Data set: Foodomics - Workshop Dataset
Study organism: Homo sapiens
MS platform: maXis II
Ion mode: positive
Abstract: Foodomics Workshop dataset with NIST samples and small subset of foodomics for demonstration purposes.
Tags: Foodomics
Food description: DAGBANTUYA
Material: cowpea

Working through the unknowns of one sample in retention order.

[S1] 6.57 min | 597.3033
95.0865 / 5 "C7H11+"
98.9869 / 5 "H4O4P+"
109.1024 / 5 "C8H13+"
155.0114 / 15 "C3H8O5P+"
173.0222 / 4 "C3H10O6P+"
263.2390 / 5 "C18H31O+"
337.2754 / 100 "C21H37O3+"
338.2789 / 21
Result: Tentatively the lipid LPI 18:2 (C27H49O12P, [M+H]+). (p = 0.66)

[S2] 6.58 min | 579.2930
98.9855 / 21 "H4O4P+"
109.1029 / 10 "C8H13+"
123.0429 / 17
123.0824 / 16
133.1030 / 9 "C10H13+"
137.0598 / 9
155.0123 / 100 "C3H8O5P+"
161.1333 / 8 "C12H17+"
175.1489 / 8 "C13H19+"
197.0815 / 10
209.0820 / 11
245.2262 / 17 "C18H29+"
263.2370 / 21 "C18H31O+"
279.1227 / 9
293.1375 / 9 "C23H17+"
323.1476 / 9
329.1574 / 14 "C16H26O5P+"
337.2753 / 36 "C21H37O3+"
Result: Ion formula probably C27H48O11P+. This scan alone may not settle the call. (p = 0.71)

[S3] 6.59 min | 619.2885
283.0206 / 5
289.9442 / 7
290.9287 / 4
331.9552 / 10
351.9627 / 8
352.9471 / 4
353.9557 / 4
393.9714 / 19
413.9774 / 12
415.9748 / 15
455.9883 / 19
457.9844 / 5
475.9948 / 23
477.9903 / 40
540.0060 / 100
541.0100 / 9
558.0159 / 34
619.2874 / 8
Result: The ion is C27H49NaO12P+. Another ion of the same compound would help confirm this. Some main peaks are unassigned, so the spectrum may be mixed.

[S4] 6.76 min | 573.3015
123.0424 / 6
155.0114 / 17 "C3H8O5P+"
313.2748 / 100 "C19H37O3+"
314.2781 / 22
Result: Likely the lipid LPI 16:0 (C25H49O12P, [M+H]+). (p = 0.71)

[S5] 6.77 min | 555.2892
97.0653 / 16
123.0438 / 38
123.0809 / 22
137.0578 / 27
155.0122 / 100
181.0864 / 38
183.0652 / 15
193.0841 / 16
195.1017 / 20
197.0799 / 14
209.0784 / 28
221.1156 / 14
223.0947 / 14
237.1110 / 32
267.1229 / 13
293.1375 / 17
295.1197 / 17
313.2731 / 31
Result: Candidate ion formulas, none certain: C30H44NaO8+, score 0.08.

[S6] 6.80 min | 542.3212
86.0986 / 8 "C5H12N+"
104.1089 / 28 "C5H14NO+"
123.0424 / 18
123.0822 / 8
137.0598 / 9
146.9832 / 35 "C2H5NaO4P+"
179.1057 / 11
181.0848 / 10 "C8H14NaO3+"
197.0801 / 8
209.0787 / 11
223.0942 / 7 "C10H16NaO4+"
237.1144 / 6
295.1540 / 7
337.2758 / 13
439.2165 / 6
483.2488 / 100 "C23H41NaO7P+"
484.2528 / 23
542.3184 / 10
Result: Tentatively the lipid LPC 18:2 (C26H50NO7P, [M+Na]+). (p = 0.56)

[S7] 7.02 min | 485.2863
109.0686 / 6
109.1038 / 6 "C8H13+"
121.1021 / 5 "C9H13+"
123.0440 / 6
123.0815 / 12
137.0962 / 8 "C9H13O+"
177.0926 / 5 "C11H13O2+"
181.0863 / 11 "C10H13O3+"
193.0865 / 5 "C11H13O3+"
195.0996 / 7
197.0823 / 6
209.0802 / 12
221.1158 / 7
223.0949 / 9
235.1255 / 5
255.1220 / 6
313.2749 / 100 "C19H37O3+"
314.2776 / 19
Result: Tentatively the lipid LPG 16:0 (C22H45O9P, [M+H]+). (p = 0.63)

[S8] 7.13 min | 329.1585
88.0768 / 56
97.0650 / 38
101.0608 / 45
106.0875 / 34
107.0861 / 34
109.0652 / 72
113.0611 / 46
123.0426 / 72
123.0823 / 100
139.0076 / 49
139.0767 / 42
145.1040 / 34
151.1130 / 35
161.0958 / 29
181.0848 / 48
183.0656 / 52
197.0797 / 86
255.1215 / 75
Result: Small ions: 106.0875 C4H12NO2+, 88.0768 C4H10NO+.

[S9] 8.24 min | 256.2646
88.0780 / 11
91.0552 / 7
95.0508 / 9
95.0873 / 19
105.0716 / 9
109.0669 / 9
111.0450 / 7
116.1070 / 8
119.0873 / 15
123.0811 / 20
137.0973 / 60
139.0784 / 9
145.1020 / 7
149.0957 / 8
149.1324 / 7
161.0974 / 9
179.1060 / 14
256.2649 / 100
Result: Ion formula probably C16H34NO+.

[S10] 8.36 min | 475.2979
97.0660 / 14 "C6H9O+"
109.0662 / 11 "C7H9O+"
121.0650 / 11 "C8H9O+"
123.0423 / 17
123.0815 / 21
193.0854 / 11
195.1010 / 13
197.0787 / 16
209.0763 / 12
251.0478 / 92 "C12H12O4P+"
252.0512 / 14
255.1215 / 17
307.1103 / 100 "C16H20O4P+"
308.1142 / 19
363.1723 / 78 "C20H28O4P+"
364.1767 / 20
473.2389 / 11
473.3330 / 12
Result: Likely formula C28H43O4P ([M+H]+, ion C28H44O4P+). (p = 0.86).
Chance of each structure for C28H43O4P [M+H]+: bis(2,4-ditert-butylphenyl) hydrogen phosphate, CC(C)(C)c1ccc(OP(=O)(O)Oc2ccc(C(C)(C)C)cc2C(C)(C)C)c(C(C)(C)C)c1: 44%; bis(2,6-ditert-butylphenyl) hydrogen phosphate, CC(C)(C)c1cccc(C(C)(C)C)c1OP(=O)(O)Oc1c(C(C)(C)C)cccc1C(C)(C)C: 7%; bis(4-tert-butylphenyl) 2-ethylhexyl phosphate, CCCCC(CC)COP(=O)(Oc1ccc(C(C)(C)C)cc1)Oc1ccc(C(C)(C)C)cc1: 4%; CC(C)(C)CC(C)(C)c1ccc(OP(=O)(O)Oc2ccc(C(C)(C)CC(C)(C)C)cc2)cc1: 3%; something else: 42%

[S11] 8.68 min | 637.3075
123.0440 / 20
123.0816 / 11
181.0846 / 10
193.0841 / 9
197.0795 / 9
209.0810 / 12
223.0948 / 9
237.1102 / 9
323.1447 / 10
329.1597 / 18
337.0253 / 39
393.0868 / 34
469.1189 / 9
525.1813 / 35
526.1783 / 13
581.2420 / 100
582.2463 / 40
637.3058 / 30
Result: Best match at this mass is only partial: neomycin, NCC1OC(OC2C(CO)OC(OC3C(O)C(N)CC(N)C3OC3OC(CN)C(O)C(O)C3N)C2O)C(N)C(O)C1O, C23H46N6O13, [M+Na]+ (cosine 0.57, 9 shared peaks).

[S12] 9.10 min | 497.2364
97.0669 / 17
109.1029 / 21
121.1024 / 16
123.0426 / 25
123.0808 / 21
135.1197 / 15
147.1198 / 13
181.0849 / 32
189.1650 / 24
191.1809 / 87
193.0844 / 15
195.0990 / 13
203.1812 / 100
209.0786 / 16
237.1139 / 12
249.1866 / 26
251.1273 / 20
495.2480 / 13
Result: Small ions: 135.1197 C10H15+, 109.1029 C8H13+.

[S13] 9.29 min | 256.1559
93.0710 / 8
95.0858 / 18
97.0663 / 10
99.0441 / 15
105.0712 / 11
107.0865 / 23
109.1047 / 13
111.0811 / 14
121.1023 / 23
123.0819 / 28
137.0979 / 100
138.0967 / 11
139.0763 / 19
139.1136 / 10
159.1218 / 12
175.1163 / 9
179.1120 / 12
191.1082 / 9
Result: Candidate ion formulas, none certain: C13H22NO4+, score 0.48.

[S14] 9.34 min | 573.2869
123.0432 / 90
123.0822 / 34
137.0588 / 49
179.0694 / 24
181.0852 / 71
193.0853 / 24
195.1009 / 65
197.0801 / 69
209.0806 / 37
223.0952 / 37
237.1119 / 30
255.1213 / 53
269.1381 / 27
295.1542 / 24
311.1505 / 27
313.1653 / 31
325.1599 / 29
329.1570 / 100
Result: Candidate ion formulas, none certain: C33H42NaO7+, score 0.09.

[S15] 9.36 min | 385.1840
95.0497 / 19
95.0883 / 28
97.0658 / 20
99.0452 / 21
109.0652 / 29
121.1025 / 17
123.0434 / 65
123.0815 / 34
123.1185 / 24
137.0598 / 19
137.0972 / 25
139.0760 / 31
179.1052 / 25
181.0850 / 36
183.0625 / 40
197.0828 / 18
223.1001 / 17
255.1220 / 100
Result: Small ions: 95.0883 C7H11+.

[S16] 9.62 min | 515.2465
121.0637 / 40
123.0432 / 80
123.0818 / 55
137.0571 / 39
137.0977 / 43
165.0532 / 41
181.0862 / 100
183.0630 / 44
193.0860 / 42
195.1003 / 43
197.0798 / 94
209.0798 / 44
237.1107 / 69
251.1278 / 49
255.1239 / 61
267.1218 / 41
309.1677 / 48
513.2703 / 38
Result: Not annotated.

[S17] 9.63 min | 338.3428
69.0712 / 37 "C5H9+"
81.0722 / 35 "C6H9+"
83.0876 / 100 "C6H11+"
95.0866 / 59 "C7H11+"
97.0663 / 44 "C6H9O+"
97.1029 / 85 "C7H13+"
107.0880 / 43 "C8H11+"
109.1028 / 63 "C8H13+"
111.0818 / 44 "C7H11O+"
114.0921 / 48 "C6H12NO+"
121.1031 / 68 "C9H13+"
125.0975 / 41 "C8H13O+"
135.1183 / 77 "C10H15+"
139.1131 / 36 "C9H15O+"
149.1337 / 54 "C11H17+"
163.1488 / 33 "C12H19+"
209.0791 / 52
338.3427 / 43 "C22H44NO+ precursor"
Result: Likely formula C22H43NO ([M+H]+, ion C22H44NO+). Likely class: Fatty Acyls. (p = 0.96)

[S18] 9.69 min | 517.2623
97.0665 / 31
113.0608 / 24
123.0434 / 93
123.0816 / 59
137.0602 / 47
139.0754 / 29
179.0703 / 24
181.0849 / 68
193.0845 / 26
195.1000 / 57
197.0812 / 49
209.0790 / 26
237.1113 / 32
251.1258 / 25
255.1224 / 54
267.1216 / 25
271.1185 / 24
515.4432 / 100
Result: No confident match or formula.

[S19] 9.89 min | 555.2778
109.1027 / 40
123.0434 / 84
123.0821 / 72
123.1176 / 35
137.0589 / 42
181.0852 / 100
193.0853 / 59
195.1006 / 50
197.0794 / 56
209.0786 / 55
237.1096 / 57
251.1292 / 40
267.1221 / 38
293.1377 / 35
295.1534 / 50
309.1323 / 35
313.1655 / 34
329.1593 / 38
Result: Unknown.

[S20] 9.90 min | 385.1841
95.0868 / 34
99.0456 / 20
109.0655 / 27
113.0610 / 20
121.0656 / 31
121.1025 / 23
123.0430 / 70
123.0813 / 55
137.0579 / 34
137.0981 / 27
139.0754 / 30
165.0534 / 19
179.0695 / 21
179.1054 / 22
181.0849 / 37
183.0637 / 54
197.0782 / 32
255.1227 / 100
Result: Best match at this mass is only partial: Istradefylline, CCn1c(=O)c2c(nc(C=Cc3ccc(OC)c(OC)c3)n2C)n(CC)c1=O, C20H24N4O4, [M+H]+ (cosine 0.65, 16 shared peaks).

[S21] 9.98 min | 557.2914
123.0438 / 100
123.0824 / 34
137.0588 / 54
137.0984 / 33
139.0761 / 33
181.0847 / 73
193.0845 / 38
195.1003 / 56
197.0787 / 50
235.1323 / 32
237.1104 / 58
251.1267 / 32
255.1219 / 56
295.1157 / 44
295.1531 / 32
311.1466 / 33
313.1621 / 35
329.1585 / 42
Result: Not annotated.

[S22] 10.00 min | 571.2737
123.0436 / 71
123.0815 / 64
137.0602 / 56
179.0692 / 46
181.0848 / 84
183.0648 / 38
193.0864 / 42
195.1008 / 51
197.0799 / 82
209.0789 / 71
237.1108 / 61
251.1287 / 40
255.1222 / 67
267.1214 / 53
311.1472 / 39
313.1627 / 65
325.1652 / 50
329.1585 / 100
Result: Candidate ion formulas, none certain: C26H44NaO12+, score 0.12.

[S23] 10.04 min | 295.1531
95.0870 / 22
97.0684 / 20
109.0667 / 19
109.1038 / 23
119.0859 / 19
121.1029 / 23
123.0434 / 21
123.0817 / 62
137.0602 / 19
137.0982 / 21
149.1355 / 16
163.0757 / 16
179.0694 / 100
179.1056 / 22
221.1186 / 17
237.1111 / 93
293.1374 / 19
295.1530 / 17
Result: Candidate ion formulas, none certain: C14H22F3O3+, score 0.09. Small ions: 149.1355 C11H17+, 121.1029 C9H13+, 109.1038 C8H13+, 95.0870 C7H11+.

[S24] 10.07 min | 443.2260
97.0660 / 45 "C6H9O+"
123.0437 / 100
123.0817 / 78
137.0582 / 35
137.0976 / 30 "C9H13O+"
179.0696 / 30
181.0847 / 57 "C8H14NaO3+"
183.0646 / 40 "C7H12NaO4+"
197.0820 / 46
209.0811 / 36
223.0963 / 33
235.1322 / 28 "C12H20NaO3+"
237.1107 / 58
237.1479 / 27 "C12H22NaO3+"
251.1271 / 40 "C12H20NaO4+"
255.1238 / 69
295.1526 / 29 "C14H24NaO5+"
443.2280 / 33 "C20H36NaO9+ precursor"
Result: Likely formula C20H36O9 ([M+Na]+, ion C20H36NaO9+). (p = 0.71)

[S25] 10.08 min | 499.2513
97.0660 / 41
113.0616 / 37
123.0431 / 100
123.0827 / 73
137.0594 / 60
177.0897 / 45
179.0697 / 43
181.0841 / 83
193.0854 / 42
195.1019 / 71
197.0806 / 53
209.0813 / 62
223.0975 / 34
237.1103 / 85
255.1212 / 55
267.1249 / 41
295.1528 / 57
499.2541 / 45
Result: No confident match or formula.
